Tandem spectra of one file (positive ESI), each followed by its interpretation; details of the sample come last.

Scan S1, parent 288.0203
(92.0494, 24.1) "C6H6N+ from *c1ccc(N)cc1"
(93.0528, 24.8)
(108.0443, 47.6) "C6H6NO+"
(109.0477, 49.2)
(110.0602, 6.3) "C6H8NO+"
(111.0638, 3.3)
(132.0137, 4.3)
(133.0171, 4.0) "C4H6ClN2O+ from *Nc1noc(C)c1Cl"
(156.0113, 69.2) "C6H6NO2S+ from *S(=O)(=O)c1ccc(N)cc1"
(157.0149, 100.0)
(158.0072, 8.6)
(159.0111, 13.0) "C6H7O3S+"
(210.0858, 2.2)
(288.0206, 29.3) "precursor"
Annotation: [M+H]+ of C10H10ClN3O3S, probably Cc1onc(NS(=O)(=O)c2ccc(N)cc2)c1Cl. Confidence 0.73. tR 168 s.
Ranked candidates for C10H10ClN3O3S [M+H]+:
  0.73 Cc1onc(NS(=O)(=O)c2ccc(N)cc2)c1Cl
  0.27 other

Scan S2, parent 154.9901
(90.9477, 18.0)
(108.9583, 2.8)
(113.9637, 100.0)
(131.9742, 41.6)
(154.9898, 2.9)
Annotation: Reads as inorganic or metal-containing ion. Confidence 0.80. tR 159 s.

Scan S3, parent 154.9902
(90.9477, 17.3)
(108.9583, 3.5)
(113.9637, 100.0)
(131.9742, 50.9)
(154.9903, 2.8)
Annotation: Reads as inorganic or metal-containing ion. Confidence 0.80. tR 168 s.

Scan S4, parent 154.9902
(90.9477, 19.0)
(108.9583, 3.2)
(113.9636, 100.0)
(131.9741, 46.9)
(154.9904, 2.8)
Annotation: Reads as iron adduct ion (FeC4H7N2O+). Confidence 0.86. tR 149 s.

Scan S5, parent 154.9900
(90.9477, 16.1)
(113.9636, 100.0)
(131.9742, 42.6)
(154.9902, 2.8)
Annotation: Reads as inorganic or metal-containing ion. Confidence 0.80. tR 144 s.

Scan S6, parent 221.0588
(90.9765, 3.1)
(107.0603, 2.0)
(108.0682, 6.1) "C6H8N2+•"
(169.0630, 1.4)
(185.0821, 17.3) "C10H9N4+ loss of HCl"
(186.0899, 52.0) "C10H10N4+•"
(221.0588, 100.0) "precursor"
Annotation: Ion C10H10ClN4+, likely [M+H]+ of C10H9ClN4; structure open. Confidence 0.76. tR 162 s.
Ranked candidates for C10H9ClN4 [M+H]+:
  0.22 4-N-(6-chloropyridazin-3-yl)benzene-1,4-diamine, Nc1ccc(Nc2ccc(Cl)nn2)cc1
  0.03 Nc1ccc(Nc2nccc(Cl)n2)cc1 (in silico)
  0.75 other

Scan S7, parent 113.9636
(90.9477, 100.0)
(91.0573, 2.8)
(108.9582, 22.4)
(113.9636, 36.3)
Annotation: Reads as inorganic or metal-containing ion. A better scan would help confirm this. Confidence 0.73. tR 157 s.

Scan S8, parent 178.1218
(91.0543, 13.8) "C7H7+ loss of C4H9NO"
(109.0977, 1.6)
(119.0491, 47.8) "C8H7O+ loss of C3H9N"
(178.1225, 100.0) "precursor"
Annotation: Ion formula probably C11H16NO+. Confidence 0.68. tR 166 s.

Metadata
MS platform: Q Exactive
Study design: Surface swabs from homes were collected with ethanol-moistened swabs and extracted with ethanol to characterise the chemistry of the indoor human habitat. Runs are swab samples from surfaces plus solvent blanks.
Run type: blank
Project: Homechem LCMS data
Accession: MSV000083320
